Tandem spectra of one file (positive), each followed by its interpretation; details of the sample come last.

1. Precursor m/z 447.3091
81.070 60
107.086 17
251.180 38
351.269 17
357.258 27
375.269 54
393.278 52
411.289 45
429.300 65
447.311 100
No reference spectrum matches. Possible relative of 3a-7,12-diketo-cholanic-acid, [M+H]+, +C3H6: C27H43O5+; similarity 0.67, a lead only. No formula scored well. Neutral losses: H2O to 429.300, 2 H2O to 411.289, 3 H2O to 393.278. Fragments with one fitting formula: 107.086 C8H11+, 81.070 C6H9+. Observed at 6.1 min.

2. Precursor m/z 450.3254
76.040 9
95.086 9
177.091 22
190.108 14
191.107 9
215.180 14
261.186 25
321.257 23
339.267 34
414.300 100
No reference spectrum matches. No formula scored well. Fragments with one fitting formula: 95.086 C7H11+, 76.040 C2H6NO2+. Observed at 6.2 min.

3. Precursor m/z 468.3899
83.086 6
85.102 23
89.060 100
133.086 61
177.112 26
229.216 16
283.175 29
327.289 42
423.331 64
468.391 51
Tentatively Hexaethylene glycol monododecyl ether, CCCCCCCCCCCCOCCOCCOCCOCCOCCOCCO or a related isomer (C24H50O7, [M+NH4]+). Observed at 6.7 min.
Chance of each structure for C24H50O7 [M+NH4]+: Hexaethylene glycol monododecyl ether, CCCCCCCCCCCCOCCOCCOCCOCCOCCOCCO, p=0.35; CCCCCCCCCCOCCOCCOCCOCCOCCOCCOCC, p=0.15; none of these, p=0.50

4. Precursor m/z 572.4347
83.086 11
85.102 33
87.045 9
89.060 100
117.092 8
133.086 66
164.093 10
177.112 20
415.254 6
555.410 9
Tentatively CCCCCCCCCCOCCOCCOCCOCCOCCOCCOCCOCCOCCO or a related isomer (C28H58O10, [M+NH4]+). Observed at 6.6 min.
Chance of each structure for C28H58O10 [M+NH4]+: CCCCCCCCCCOCCOCCOCCOCCOCCOCCOCCOCCOCCO, p=0.55; CC(C)CCCCCCCOCCOCCOCCOCCOCCOCCOCCOCCOCCO, p=0.03; none of these, p=0.42

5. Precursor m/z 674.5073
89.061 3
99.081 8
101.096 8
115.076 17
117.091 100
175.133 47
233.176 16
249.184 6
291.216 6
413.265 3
[M+NH4]+ of C33H68O12, probably PPG (11), CC(O)COC(C)COC(C)COC(C)COC(C)COC(C)COC(C)COC(C)COC(C)COC(C)COC(C)CO. Observed at 6.3 min.
Chance of each structure for C33H68O12 [M+NH4]+: PPG (11), CC(O)COC(C)COC(C)COC(C)COC(C)COC(C)COC(C)COC(C)COC(C)COC(C)COC(C)CO, p=0.70; none of these, p=0.30

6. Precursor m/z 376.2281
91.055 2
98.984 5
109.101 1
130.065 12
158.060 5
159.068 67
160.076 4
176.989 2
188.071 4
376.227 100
Likely formula C25H29NO2 ([M+H]+, ion C25H30NO2+). Observed at 6.2 min.

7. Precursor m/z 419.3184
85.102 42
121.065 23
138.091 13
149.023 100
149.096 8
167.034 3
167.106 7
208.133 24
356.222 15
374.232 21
Likely formula C26H42O4 ([M+H]+, ion C26H43O4+). Likely class: Benzene and substituted derivatives. Observed at 6.5 min.
Chance of each structure for C26H42O4 [M+H]+: Diisononyl phthalate, CC(C)CCCCCCOC(=O)c1ccccc1C(=O)OCCCCCCC(C)C, p=0.30; Bis(3,5,5-trimethylhexyl) phthalate, CC(CCOC(=O)c1ccccc1C(=O)OCCC(C)CC(C)(C)C)CC(C)(C)C, p=0.06; Dinonyl phthalate, CCCCCCCCCOC(=O)c1ccccc1C(=O)OCCCCCCCCC, p=0.05; none of these, p=0.59

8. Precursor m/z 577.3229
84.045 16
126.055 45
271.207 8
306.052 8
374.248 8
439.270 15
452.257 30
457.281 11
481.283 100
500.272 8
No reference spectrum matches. No formula scored well. Fragments with one fitting formula: 84.045 C4H6NO+. Commonly read as 84.045 (glutamate or glutamine fragment), though other structures fit. Observed at 6.2 min.

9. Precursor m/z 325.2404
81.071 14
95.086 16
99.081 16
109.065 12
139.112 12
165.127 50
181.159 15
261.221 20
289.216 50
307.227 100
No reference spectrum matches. No formula scored well. Fragments with one fitting formula: 109.065 C7H9O+, 99.081 C6H11O+, 95.086 C7H11+, 81.071 C6H9+. Observed at 6.6 min.

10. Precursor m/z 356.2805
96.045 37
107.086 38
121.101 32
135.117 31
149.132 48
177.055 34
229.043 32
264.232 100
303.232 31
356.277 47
Ion formula probably C20H38NO4+. Observed at 6.3 min.

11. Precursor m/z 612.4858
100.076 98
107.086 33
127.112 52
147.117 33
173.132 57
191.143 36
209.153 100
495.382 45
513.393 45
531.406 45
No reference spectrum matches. Ranked ion formulas (unconfirmed): C35H66NO7+ (score 0.27, explains 100%). Fragments with one fitting formula: 173.132 C13H17+, 147.117 C11H15+, 107.086 C8H11+, 100.076 C5H10NO+. Observed at 6.4 min.

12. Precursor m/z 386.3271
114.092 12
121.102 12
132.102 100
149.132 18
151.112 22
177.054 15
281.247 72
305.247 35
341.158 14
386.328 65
Ion formula probably C22H44NO4+. This scan alone may not settle the call. Observed at 6.2 min.

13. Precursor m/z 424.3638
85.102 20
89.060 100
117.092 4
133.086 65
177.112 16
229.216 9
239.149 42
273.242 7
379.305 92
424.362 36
Tentatively Laureth-5, CCCCCCCCCCCCOCCOCCOCCOCCOCCO or a related isomer (C22H46O6, [M+NH4]+). Observed at 6.7 min.
Chance of each structure for C22H46O6 [M+NH4]+: Laureth-5, CCCCCCCCCCCCOCCOCCOCCOCCOCCO, p=0.69; CCCCCCCC(C)CCCOCCOCCOCCOCCOCCO, p=0.03; CCCCCCCCC(C)CCOCCOCCOCCOCCOCCO, p=0.03; none of these, p=0.25

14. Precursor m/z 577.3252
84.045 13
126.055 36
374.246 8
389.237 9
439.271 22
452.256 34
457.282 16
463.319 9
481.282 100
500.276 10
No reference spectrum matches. No formula scored well. Fragments with one fitting formula: 84.045 C4H6NO+. Observed at 6.2 min.

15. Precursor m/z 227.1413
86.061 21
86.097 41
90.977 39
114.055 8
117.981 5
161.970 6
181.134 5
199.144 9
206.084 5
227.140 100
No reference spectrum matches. No formula scored well. Fragments with one fitting formula: 114.055 C5H8NO2+, 86.097 C5H12N+, 86.061 C4H8NO+. Commonly read as 86.097 (leucine or isoleucine immonium), though other structures fit. Observed at 5.8 min.

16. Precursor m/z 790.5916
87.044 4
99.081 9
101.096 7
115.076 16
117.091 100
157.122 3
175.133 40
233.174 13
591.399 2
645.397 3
[M+NH4]+ of C39H80O14, probably CC(O)COC(C)COC(C)COC(C)COC(C)COC(C)COC(C)COC(C)COC(C)COC(C)COC(C)COC(C)COC(C)CO. Likely class: Organooxygen compounds. Observed at 6.6 min.
Chance of each structure for C39H80O14 [M+NH4]+: CC(O)COC(C)COC(C)COC(C)COC(C)COC(C)COC(C)COC(C)COC(C)COC(C)COC(C)COC(C)COC(C)CO, p=0.76; none of these, p=0.24

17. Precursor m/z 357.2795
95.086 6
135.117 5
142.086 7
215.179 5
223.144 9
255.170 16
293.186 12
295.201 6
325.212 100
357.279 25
Ion formula probably C24H37O2+. Some main peaks are unassigned, so the spectrum may be mixed. Observed at 6.4 min.

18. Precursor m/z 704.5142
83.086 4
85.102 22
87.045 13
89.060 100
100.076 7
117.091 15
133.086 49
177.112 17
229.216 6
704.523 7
Tentatively CCCCCCCCCCOCCOCCOCCOCCOCCOCCOCCOCCOCCOCCOCCOCCO or a related isomer (C34H70O13, [M+NH4]+). Likely class: Organooxygen compounds. Observed at 6.6 min.
Chance of each structure for C34H70O13 [M+NH4]+: CCCCCCCCCCOCCOCCOCCOCCOCCOCCOCCOCCOCCOCCOCCOCCO, p=0.53; none of these, p=0.47

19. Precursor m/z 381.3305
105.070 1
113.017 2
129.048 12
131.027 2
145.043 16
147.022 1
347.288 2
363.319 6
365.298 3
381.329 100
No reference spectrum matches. No formula scored well. Neutral losses: H2O to 363.319. Fragments with one fitting formula: 105.070 C8H9+. Observed at 6.5 min.

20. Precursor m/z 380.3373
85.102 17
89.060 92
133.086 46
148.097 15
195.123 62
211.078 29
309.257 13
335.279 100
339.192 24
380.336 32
Tentatively 3,6,9,12-Tetraoxatetracosan-1-ol, CCCCCCCCCCCCOCCOCCOCCOCCO or a related isomer (C20H42O5, [M+NH4]+). This scan alone may not settle the call. Observed at 6.7 min.
Chance of each structure for C20H42O5 [M+NH4]+: 3,6,9,12-Tetraoxatetracosan-1-ol, CCCCCCCCCCCCOCCOCCOCCOCCO, p=0.55; 2-[2-[2-(2-dodecan-2-yloxyethoxy)ethoxy]ethoxy]ethanol, CCCCCCCCCCC(C)OCCOCCOCCOCCO, p=0.07; 2-[2-[2-(2-dodecan-3-yloxyethoxy)ethoxy]ethoxy]ethanol, CCCCCCCCCC(CC)OCCOCCOCCOCCO, p=0.04; none of these, p=0.34

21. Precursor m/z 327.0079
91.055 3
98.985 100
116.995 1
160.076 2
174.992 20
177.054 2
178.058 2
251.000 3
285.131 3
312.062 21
Ion formula probably C9H19Cl3O4P+. Observed at 6.1 min.

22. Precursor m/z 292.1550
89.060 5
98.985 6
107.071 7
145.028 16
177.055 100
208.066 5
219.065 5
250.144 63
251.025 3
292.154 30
[M+H]+ of C16H21NO4; best candidate, uncertain: COc1cc(C=CC(=O)NCC(C)C)ccc1OC(C)=O. Observed at 5.9 min.
Chance of each structure for C16H21NO4 [M+H]+: COc1cc(C=CC(=O)NCC(C)C)ccc1OC(C)=O, p=0.56; CCN(CC)C(=O)C=Cc1ccc(OC(C)=O)c(OC)c1, p=0.07; none of these, p=0.37

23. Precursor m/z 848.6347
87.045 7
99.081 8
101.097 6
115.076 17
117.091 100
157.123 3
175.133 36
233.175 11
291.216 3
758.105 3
[M+NH4]+ of C42H86O15, probably CC(O)COC(C)COC(C)COC(C)COC(C)COC(C)COC(C)COC(C)COC(C)COC(C)COC(C)COC(C)COC(C)COC(C)CO. Observed at 6.6 min.
Chance of each structure for C42H86O15 [M+NH4]+: CC(O)COC(C)COC(C)COC(C)COC(C)COC(C)COC(C)COC(C)COC(C)COC(C)COC(C)COC(C)COC(C)COC(C)CO, p=0.78; none of these, p=0.22

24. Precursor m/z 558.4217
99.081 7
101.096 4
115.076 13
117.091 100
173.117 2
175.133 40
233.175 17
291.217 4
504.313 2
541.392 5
[M+NH4]+ of C27H56O10; best candidate, uncertain: PPG (9), CC(O)COC(C)COC(C)COC(C)COC(C)COC(C)COC(C)COC(C)COC(C)CO. Observed at 5.8 min.
Chance of each structure for C27H56O10 [M+NH4]+: PPG (9), CC(O)COC(C)COC(C)COC(C)COC(C)COC(C)COC(C)COC(C)COC(C)CO, p=0.67; none of these, p=0.33

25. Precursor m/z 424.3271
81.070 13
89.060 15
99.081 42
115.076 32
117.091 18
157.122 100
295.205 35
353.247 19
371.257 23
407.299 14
[M+NH4]+ of C21H42O7; best candidate, uncertain: C=CCOCC(C)OCC(C)OCC(C)OCC(C)OCC(C)OCC(C)O. This scan alone may not settle the call. Observed at 6.2 min.
Chance of each structure for C21H42O7 [M+NH4]+: C=CCOCC(C)OCC(C)OCC(C)OCC(C)OCC(C)OCC(C)O, p=0.53; none of these, p=0.47

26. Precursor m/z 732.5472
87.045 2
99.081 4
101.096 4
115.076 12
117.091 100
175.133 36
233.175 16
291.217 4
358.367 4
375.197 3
[M+NH4]+ of C36H74O13, probably PPG (12), CC(O)COC(C)COC(C)COC(C)COC(C)COC(C)COC(C)COC(C)COC(C)COC(C)COC(C)COC(C)CO. Observed at 6.4 min.
Chance of each structure for C36H74O13 [M+NH4]+: PPG (12), CC(O)COC(C)COC(C)COC(C)COC(C)COC(C)COC(C)COC(C)COC(C)COC(C)COC(C)COC(C)CO, p=0.89; none of these, p=0.11

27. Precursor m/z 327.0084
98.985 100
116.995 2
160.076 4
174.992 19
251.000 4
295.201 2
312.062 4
Ion formula probably C9H19Cl3O4P+. Observed at 6.2 min.

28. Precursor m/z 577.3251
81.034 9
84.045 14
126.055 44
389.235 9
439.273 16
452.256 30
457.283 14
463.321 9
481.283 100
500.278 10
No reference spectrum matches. No formula scored well. Fragments with one fitting formula: 84.045 C4H6NO+, 81.034 C5H5O+. Observed at 6.1 min.

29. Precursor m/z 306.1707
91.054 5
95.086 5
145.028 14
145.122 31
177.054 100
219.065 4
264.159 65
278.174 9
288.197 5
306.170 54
Likely formula C17H23NO4 ([M+H]+, ion C17H24NO4+). Observed at 6.2 min.
Chance of each structure for C17H23NO4 [M+H]+: COc1cc(C=CC(=O)NCCC(C)C)ccc1OC(C)=O (in silico), p=0.12; none of these, p=0.88

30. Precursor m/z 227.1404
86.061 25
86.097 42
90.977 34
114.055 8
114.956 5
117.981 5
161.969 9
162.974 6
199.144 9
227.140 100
Tentatively cyclo(L-Leu-L-4-Hyp), CC(C)CC1NC(=O)C2CC(O)CN2C1=O or a related isomer (C11H18N2O3, [M+H]+). Observed at 6.2 min.
Chance of each structure for C11H18N2O3 [M+H]+: cyclo(L-Leu-L-4-Hyp), CC(C)CC1NC(=O)C2CC(O)CN2C1=O, p=0.09; CCC(C)C1NC(=O)C2CC(O)CN2C1=O, p=0.03; none of these, p=0.88

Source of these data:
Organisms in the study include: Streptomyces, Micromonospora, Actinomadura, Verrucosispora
Instrument: Q Exactive
Medium: medium A1
Material: bacterial culture crude extract
Extract: ethyl acetate
Strain: PTE-012
Time: 7 days
Method: Q Exactive, C18, positive mode
Study: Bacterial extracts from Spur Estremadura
